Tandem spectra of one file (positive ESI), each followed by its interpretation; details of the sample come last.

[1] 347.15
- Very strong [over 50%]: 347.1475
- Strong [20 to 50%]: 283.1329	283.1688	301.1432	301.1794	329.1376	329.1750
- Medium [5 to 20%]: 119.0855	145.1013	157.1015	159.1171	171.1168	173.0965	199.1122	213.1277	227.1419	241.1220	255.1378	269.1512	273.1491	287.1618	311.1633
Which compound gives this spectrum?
By mass alone: 171.1168 C13H15+, 159.1171 C12H15+, 119.0855 C9H11+. It comes off at 6.2 min.

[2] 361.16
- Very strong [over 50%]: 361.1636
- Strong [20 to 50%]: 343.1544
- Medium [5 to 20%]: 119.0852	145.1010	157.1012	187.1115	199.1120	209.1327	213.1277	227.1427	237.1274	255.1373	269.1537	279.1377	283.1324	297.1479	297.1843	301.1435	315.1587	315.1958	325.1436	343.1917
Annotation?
By mass alone: 119.0852 C9H11+. It comes off at 6.2 min.

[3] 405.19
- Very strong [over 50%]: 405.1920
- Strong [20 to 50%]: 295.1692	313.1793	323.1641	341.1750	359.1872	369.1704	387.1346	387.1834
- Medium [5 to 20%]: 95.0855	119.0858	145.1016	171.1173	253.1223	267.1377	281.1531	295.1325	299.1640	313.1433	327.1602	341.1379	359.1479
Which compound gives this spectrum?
By mass alone: 171.1173 C13H15+, 119.0858 C9H11+, 95.0855 C7H11+. It comes off at 6.3 min.

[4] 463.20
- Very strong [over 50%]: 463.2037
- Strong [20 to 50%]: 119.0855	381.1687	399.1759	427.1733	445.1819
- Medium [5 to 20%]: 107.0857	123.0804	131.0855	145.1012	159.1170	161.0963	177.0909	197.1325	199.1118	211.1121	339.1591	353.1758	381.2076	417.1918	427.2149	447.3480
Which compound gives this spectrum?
By mass alone: 159.1170 C12H15+, 131.0855 C10H11+, 123.0804 C8H11O+, 119.0855 C9H11+, 107.0857 C8H11+. It comes off at 6.3 min.

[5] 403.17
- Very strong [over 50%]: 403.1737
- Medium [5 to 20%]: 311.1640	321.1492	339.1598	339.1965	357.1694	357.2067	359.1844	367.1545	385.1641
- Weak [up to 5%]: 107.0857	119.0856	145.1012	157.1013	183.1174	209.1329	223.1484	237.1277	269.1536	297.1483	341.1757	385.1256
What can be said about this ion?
Reads as calcium adduct ion (CaC17H33NO5S+). It comes off at 6.3 min.

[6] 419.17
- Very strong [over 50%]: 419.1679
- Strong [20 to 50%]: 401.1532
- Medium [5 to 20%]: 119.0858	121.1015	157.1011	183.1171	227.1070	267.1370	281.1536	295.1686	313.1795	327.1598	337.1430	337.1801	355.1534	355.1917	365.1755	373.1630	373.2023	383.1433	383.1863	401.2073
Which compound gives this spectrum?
By mass alone: 121.1015 C9H13+, 119.0858 C9H11+. It comes off at 6.3 min.

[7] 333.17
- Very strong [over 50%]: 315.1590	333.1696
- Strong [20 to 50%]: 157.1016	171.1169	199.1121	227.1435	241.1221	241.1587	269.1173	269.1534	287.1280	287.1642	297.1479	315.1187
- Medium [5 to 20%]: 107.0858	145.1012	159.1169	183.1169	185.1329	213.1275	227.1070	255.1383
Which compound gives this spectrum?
By mass alone: 171.1169 C13H15+, 159.1169 C12H15+, 107.0858 C8H11+. It comes off at 6.3 min.

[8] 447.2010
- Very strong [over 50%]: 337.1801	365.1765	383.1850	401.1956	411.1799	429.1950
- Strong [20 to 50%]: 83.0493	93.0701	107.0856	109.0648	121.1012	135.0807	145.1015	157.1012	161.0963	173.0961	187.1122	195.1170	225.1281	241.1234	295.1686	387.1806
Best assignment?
By mass alone: 135.0807 C9H11O+, 121.1012 C9H13+, 109.0648 C7H9O+, 107.0856 C8H11+, 93.0701 C7H9+, 83.0493 C5H7O+. It comes off at 6.3 min.

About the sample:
Source given for the study: environmental samples
Acquired on: Q Exactive
Latitude and longitude as deposited: 34.85 N, 121.51 W
Method: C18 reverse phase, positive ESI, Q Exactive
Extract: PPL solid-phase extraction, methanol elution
Material: seawater dissolved organic matter
Data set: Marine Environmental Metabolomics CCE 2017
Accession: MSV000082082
